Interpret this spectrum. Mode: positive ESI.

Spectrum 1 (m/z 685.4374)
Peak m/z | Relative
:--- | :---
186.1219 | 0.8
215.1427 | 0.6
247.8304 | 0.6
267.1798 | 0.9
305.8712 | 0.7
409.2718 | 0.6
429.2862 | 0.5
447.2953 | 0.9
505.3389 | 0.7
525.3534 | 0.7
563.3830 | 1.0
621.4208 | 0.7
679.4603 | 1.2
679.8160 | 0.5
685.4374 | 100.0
Tentative composition C42H63NaO4P+. This ion alone may not settle the call. RT = 10.2 min

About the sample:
Sample origin: Homo sapiens
Acquired on: maXis
This injection: material: feces
Title: Danone fermentation study
